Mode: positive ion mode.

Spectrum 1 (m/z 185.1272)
{70.065, 41} (C4H8N+ pyrrolinium (proline/pyrrolidine immonium))
{98.060, 371} (C5H8NO+)
{100.076, 83} (C5H10NO+)
{125.107, 107} (C7H13N2+)
{126.091, 1000} (C7H12NO+ (*CCCN1CCCC1=O))
{127.095, 83}
{143.117, 130} (C7H15N2O+)
{185.128, 77} (C9H17N2O2+ (precursor))
Annotation: Likely N-[3-(2-oxopyrrolidin-1-yl)propyl]acetamide, CC(=O)NCCCN1CCCC1=O (C9H16N2O2, [M+H]+). Likely class: Pyrrolidines. tR 3.3 min. Energy setting: 20.
Possible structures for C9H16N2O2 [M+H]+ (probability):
- N-[3-(2-oxopyrrolidin-1-yl)propyl]acetamide, CC(=O)NCCCN1CCCC1=O: 0.78
- not listed: 0.22

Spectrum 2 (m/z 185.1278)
{98.060, 485} (C5H8NO+)
{100.076, 444} (C5H10NO+)
{126.091, 1000} (C7H12NO+)
{143.116, 161} (C7H15N2O+)
Annotation: [M+H]+ of C9H16N2O2; best candidate, uncertain: N-[3-(2-oxopyrrolidin-1-yl)propyl]acetamide, CC(=O)NCCCN1CCCC1=O. tR 3.2 min. Energy setting: 20.
Possible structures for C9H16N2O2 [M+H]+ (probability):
- N-[3-(2-oxopyrrolidin-1-yl)propyl]acetamide, CC(=O)NCCCN1CCCC1=O: 0.68
- not listed: 0.32

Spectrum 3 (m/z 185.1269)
{70.065, 47} (C4H8N+ pyrrolinium (proline/pyrrolidine immonium))
{98.060, 462} (C5H8NO+)
{100.076, 103} (C5H10NO+)
{125.106, 115} (C7H13N2+)
{126.091, 1000} (C7H12NO+ (*CCCN1CCCC1=O))
{127.095, 96}
{143.117, 132} (C7H15N2O+)
{185.127, 100} (C9H17N2O2+ (precursor))
Annotation: Likely N-[3-(2-oxopyrrolidin-1-yl)propyl]acetamide, CC(=O)NCCCN1CCCC1=O (C9H16N2O2, [M+H]+). tR 3.3 min. Energy setting: 20.
Possible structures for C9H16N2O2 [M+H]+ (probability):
- N-[3-(2-oxopyrrolidin-1-yl)propyl]acetamide, CC(=O)NCCCN1CCCC1=O: 0.78
- not listed: 0.22

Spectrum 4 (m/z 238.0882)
{70.028, 187} (C3H4NO+)
{86.005, 171} (C3H4NS+)
{88.039, 275} (C3H6NO2+)
{107.086, 277} (C8H11+)
{119.085, 168} (C9H11+)
{120.081, 135} (C8H10N+)
{134.095, 984} (C9H12N+)
{145.088, 105}
{146.094, 159} (C10H12N+)
{151.056, 121}
{192.082, 186} (C11H14NS+)
{238.089, 1000} (C12H16NO2S+ (precursor))
Annotation: [M+H]+ of C12H15NO2S; a weak lead is 2-(3,4-dimethylphenyl)-1,3-thiazolidine-4-carboxylic acid, Cc1ccc(C2NC(C(=O)O)CS2)cc1C or something close to it. tR 3.4 min. Energy setting: 20.
Possible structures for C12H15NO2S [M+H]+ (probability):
- 2-(3,5-dimethylphenyl)-1,3-thiazolidine-4-carboxylic acid, Cc1cc(C)cc(C2NC(C(=O)O)CS2)c1: 0.30
- 2-(3,4-dimethylphenyl)-1,3-thiazolidine-4-carboxylic acid, Cc1ccc(C2NC(C(=O)O)CS2)cc1C: 0.27
- 2-(2,5-dimethylphenyl)-1,3-thiazolidine-4-carboxylic acid, Cc1ccc(C)c(C2NC(C(=O)O)CS2)c1: 0.03
- not listed: 0.40

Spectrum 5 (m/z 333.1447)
{96.044, 103} (C5H6NO+)
{101.023, 75} (C4H5O3+)
{110.061, 38} (C6H8NO+)
{136.075, 208} (C8H10NO+)
{138.054, 63} (C7H8NO2+)
{148.075, 86} (C9H10NO+)
{156.064, 56} (C7H10NO3+)
{162.090, 108} (C10H12NO+)
{174.089, 189} (C11H12NO+)
{188.070, 43} (C11H10NO2+)
{190.086, 158} (C11H12NO2+)
{198.076, 36} (C9H12NO4+)
{212.090, 47} (C10H14NO4+)
{215.118, 71} (C13H15N2O+)
{216.101, 137} (C13H14NO2+)
{231.112, 114} (C13H15N2O2+)
{233.127, 64} (C13H17N2O2+)
{241.098, 36} (C14H13N2O2+)
{243.110, 57}
{255.113, 59} (C15H15N2O2+)
{269.129, 41} (C16H17N2O2+)
{283.106, 41} (C16H15N2O3+)
{287.140, 68} (C16H19N2O3+)
{291.133, 91} (C15H19N2O4+)
{297.124, 52} (C17H17N2O3+)
{301.120, 68} (C16H17N2O4+)
{315.135, 218} (C17H19N2O4+)
{333.145, 1000} (C17H21N2O5+ (precursor))
Annotation: Tentative composition C17H21N2O5+. tR 3.3 min. Energy setting: 20.

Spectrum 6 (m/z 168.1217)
{89.060, 1000} (C4H9O2+ (*CCOCCO))
{90.064, 58}
{107.070, 52} (C4H11O3+ (*OCCOCCO))
{133.085, 72} (C6H13O3+)
{151.096, 209} (C6H15O4+)
Annotation: Likely Triethylene glycol, OCCOCCOCCO (C6H14O4, [M+NH4]+). Likely class: Organooxygen compounds. tR 3.3 min. Energy setting: 20.
Possible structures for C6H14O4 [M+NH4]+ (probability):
- Triethylene glycol, OCCOCCOCCO: 0.81
- not listed: 0.19

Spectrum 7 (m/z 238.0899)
{107.085, 383} (C8H11+)
{120.081, 309} (C8H10N+)
{134.096, 609} (C9H12N+)
{238.088, 1000} (C12H16NO2S+ (precursor))
Annotation: C12H16NO2S+; most likely C12H15NO2S as [M+H]+. No structure assigned. Likely class: Carboxylic acids and derivatives. A better scan would help confirm this. tR 3.3 min. Energy setting: 20.
Possible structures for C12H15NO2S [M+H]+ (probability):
- 2-(3,5-dimethylphenyl)-1,3-thiazolidine-4-carboxylic acid, Cc1cc(C)cc(C2NC(C(=O)O)CS2)c1: 0.28
- 2-(3,4-dimethylphenyl)-1,3-thiazolidine-4-carboxylic acid, Cc1ccc(C2NC(C(=O)O)CS2)cc1C: 0.24
- 2-(2,5-dimethylphenyl)-1,3-thiazolidine-4-carboxylic acid, Cc1ccc(C)c(C2NC(C(=O)O)CS2)c1: 0.03
- not listed: 0.45

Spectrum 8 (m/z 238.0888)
{70.028, 138} (C3H4NO+)
{76.021, 88} (C2H6NS+)
{86.006, 178} (C3H4NS+)
{86.990, 68} (C3H3OS+)
{88.039, 401} (C3H6NO2+)
{105.000, 94} (C3H5O2S+)
{105.070, 54} (C8H9+)
{107.086, 327} (C8H11+)
{119.084, 213} (C9H11+)
{134.096, 1000} (C9H12N+)
{135.099, 124}
{145.087, 161}
{146.095, 101} (C10H12N+)
{149.041, 59} (C9H9S+)
{151.057, 95} (C9H11S+)
{158.095, 45} (C11H12N+)
{192.083, 215} (C11H14NS+)
{238.089, 854} (C12H16NO2S+ (precursor))
Annotation: [M+H]+ of C12H15NO2S; a weak lead is 2-(3,4-dimethylphenyl)-1,3-thiazolidine-4-carboxylic acid, Cc1ccc(C2NC(C(=O)O)CS2)cc1C or something close to it. Likely class: Carboxylic acids and derivatives. tR 3.4 min. Energy setting: 20.
Possible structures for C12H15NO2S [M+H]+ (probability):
- 2-(3,5-dimethylphenyl)-1,3-thiazolidine-4-carboxylic acid, Cc1cc(C)cc(C2NC(C(=O)O)CS2)c1: 0.30
- 2-(3,4-dimethylphenyl)-1,3-thiazolidine-4-carboxylic acid, Cc1ccc(C2NC(C(=O)O)CS2)cc1C: 0.27
- 2-(2,5-dimethylphenyl)-1,3-thiazolidine-4-carboxylic acid, Cc1ccc(C)c(C2NC(C(=O)O)CS2)c1: 0.03
- not listed: 0.40

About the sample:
Organism: Homo sapiens
MS platform: Bruker Impact II QqTOF
Clinical group: compensated NAFLD-related cirrhosis
Method: HILIC; SeQuant ZIC-pHILIC Column; Bruker Impact II QqTOF
Material: serum
Sample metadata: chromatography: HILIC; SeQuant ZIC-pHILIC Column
Data set: Cirrhosis-related metabolomics study
Repository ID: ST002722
